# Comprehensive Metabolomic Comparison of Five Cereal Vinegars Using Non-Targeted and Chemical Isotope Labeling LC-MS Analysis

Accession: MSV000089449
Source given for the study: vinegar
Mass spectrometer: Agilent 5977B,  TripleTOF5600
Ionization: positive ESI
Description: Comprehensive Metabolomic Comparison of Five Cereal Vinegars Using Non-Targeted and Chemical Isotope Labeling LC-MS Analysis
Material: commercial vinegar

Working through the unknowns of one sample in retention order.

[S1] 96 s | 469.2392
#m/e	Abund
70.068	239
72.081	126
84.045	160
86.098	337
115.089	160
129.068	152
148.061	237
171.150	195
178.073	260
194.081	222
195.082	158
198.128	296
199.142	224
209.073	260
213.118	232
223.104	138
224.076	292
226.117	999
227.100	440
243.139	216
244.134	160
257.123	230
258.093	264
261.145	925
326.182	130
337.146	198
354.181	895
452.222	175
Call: C20H33N6O7+; most likely C20H32N6O7 as [M+H]+. No structure assigned. A better scan would help confirm this.
Peaks:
m/z 72.081 C4H10N+
m/z 84.045 C4H6NO+
m/z 86.098 C5H12N+
m/z 171.150 C9H19N2O+
m/z 178.073 C7H8N5O+
m/z 194.081 C10H12NO3+
m/z 198.128 C14H16N+
m/z 209.073 C13H9N2O+
m/z 223.104 C6H15N4O5+
m/z 227.100 C5H15N4O6+
m/z 243.139 C16H19O2+
m/z 244.134 C15H18NO2+
m/z 257.123 C10H17N4O4+
m/z 326.182 C14H24N5O4+
m/z 337.146 C10H21N6O7+
Chance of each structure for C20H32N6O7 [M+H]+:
NC(=O)CCC(NC(=O)C1CCCN1)C(=O)NC(CCC(N)=O)C(=O)N1CCCC1C(=O)O (in silico), p=0.15
not listed, p=0.85

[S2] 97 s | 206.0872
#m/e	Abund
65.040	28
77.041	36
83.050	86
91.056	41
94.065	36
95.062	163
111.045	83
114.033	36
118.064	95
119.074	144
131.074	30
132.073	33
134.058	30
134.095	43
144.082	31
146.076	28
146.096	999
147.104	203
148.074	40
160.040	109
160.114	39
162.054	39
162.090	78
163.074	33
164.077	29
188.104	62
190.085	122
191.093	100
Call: Small ions: 146.096 C10H12N+, 83.050 C5H7O+. Formula: undetermined. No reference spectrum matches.

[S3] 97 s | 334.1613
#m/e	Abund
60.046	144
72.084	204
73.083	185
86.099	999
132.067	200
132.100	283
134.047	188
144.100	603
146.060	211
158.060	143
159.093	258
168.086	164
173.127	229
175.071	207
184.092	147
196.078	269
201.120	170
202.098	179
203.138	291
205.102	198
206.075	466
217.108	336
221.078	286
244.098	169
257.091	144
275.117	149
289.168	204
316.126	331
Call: Small ions: 132.067 C5H10NO3+. Formula: undetermined. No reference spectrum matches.

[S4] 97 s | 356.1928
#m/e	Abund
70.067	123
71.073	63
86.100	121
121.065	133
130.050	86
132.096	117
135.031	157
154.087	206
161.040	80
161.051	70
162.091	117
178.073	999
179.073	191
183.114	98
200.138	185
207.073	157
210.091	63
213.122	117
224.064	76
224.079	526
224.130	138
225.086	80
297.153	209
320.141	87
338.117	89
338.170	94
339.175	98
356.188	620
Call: Small ions: 130.050 C5H8NO3+. Formula: undetermined. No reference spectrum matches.

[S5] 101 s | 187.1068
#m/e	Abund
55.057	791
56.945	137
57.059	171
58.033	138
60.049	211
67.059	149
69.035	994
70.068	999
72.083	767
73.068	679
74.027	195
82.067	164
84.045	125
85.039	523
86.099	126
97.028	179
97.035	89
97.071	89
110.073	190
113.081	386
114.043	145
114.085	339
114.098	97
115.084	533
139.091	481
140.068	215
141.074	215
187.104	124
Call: Tentative composition C8H15N2O3+. This spectrum alone may not be enough to confirm it. Much of the strong signal is not assigned to this ion.

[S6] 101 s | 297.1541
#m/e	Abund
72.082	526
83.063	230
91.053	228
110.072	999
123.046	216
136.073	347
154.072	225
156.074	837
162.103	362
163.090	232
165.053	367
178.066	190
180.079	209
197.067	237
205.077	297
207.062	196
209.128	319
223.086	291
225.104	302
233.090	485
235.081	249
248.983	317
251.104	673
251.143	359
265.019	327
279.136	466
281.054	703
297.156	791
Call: Small ions: 72.082 C4H10N+. Formula: undetermined. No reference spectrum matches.

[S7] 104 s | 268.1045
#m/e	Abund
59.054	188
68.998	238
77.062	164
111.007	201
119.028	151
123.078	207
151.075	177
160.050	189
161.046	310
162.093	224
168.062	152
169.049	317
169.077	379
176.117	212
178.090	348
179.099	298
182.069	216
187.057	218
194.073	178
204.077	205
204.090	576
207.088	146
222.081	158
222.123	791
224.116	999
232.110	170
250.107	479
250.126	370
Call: Neutral losses: CO2 to 224.116, CH2O2 + H2O to 204.090. Formula: undetermined. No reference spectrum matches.

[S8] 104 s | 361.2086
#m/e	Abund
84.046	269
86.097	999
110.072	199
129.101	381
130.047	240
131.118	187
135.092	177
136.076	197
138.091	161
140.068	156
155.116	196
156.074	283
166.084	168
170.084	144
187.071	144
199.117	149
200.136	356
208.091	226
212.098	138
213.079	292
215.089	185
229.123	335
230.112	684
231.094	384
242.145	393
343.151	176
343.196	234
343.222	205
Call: Tentative composition C15H29N4O6+. This spectrum alone may not be enough to confirm it.

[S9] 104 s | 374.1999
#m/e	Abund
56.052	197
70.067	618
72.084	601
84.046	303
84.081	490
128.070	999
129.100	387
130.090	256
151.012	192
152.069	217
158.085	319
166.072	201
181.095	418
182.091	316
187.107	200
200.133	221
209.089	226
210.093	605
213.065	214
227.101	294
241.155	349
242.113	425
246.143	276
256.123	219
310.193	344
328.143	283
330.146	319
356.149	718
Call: Small ions: 84.081 C5H10N+. Often a marker: 84.081 (lysine or pipecolate immonium); isomers are possible. Formula: undetermined. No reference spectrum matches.

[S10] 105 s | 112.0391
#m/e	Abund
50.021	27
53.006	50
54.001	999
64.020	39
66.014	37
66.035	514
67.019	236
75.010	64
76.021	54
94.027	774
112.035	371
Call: Neutral losses: CH3NO to 67.019, CH2O2 to 66.035. Small ions: 67.019 C4H3O+, 66.035 C4H4N+. Formula: undetermined. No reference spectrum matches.

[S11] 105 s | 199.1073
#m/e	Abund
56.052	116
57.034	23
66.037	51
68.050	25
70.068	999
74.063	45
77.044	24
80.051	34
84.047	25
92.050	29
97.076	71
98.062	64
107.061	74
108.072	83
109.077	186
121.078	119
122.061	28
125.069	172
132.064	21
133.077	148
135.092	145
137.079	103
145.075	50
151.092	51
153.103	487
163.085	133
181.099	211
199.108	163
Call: C9H15N2O3+; most likely C9H14N2O3 as [M+H]+. No structure assigned.

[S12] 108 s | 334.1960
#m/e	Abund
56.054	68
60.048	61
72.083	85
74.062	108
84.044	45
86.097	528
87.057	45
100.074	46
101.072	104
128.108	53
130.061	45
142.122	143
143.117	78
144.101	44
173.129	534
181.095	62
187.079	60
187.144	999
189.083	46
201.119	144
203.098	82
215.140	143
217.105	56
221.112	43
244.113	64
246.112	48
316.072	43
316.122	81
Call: [M+H]+ of C14H27N3O6; a weak lead is Leu-Thr-Thr, CC(C)CC(N)C(=O)NC(C(=O)NC(C(=O)O)C(C)O)C(C)O or something close to it.
Peaks:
m/z 84.044 C4H6NO+
m/z 86.097 C5H12N+
m/z 87.057 C3H7N2O+
m/z 101.072 C4H9N2O+
m/z 128.108 C7H14NO+
m/z 130.061 C4H8N3O2+
m/z 173.129 C8H17N2O2+
m/z 187.144 C9H19N2O2+
m/z 215.140 C10H19N2O3+
m/z 221.112 C8H17N2O5+
Chance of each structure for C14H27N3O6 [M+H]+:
Leu-Thr-Thr, CC(C)CC(N)C(=O)NC(C(=O)NC(C(=O)O)C(C)O)C(C)O, p=0.28
Ile-Thr-Thr, CCC(C)C(N)C(=O)NC(C(=O)NC(C(=O)O)C(C)O)C(C)O, p=0.08
not listed, p=0.64

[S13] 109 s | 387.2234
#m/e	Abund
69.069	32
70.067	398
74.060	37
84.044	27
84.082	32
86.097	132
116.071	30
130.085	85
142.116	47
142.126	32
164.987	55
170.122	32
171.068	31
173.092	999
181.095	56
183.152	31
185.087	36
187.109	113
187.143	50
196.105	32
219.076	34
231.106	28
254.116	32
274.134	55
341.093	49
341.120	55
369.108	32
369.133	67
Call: Tentative composition C17H31N4O6+. This spectrum alone may not be enough to confirm it.
Peaks:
m/z 86.097 C5H12N+
m/z 173.092 C7H13N2O3+
m/z 187.109 C11H13N3+•
Chance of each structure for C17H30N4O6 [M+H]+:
CC(NC(=O)C1CCCN1C(=O)C(NC(=O)C(N)C(C)O)C(C)C)C(=O)O (in silico), p=0.11
CC(C)C(NC(=O)C(N)C(C)O)C(=O)N1CCCC1C(=O)N(C)CC(=O)O, p=0.03
not listed, p=0.86

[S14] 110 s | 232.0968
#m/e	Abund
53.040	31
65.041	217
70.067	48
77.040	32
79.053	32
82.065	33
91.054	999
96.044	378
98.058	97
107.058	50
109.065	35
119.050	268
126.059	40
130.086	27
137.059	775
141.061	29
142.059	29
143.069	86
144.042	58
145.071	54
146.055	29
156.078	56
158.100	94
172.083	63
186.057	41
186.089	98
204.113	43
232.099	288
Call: Tentative composition C13H14NO3+. Another ion of the same compound would help confirm this.
Peaks:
m/z 91.054 C7H7+
m/z 96.044 C5H6NO+
m/z 119.050 C8H7O+
m/z 232.099 C13H14NO3+ precursor

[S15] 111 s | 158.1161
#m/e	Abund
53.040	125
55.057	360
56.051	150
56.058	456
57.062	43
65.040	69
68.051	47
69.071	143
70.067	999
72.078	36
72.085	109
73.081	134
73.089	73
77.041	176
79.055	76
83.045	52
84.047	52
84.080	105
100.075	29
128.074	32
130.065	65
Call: Formula: undetermined. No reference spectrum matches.
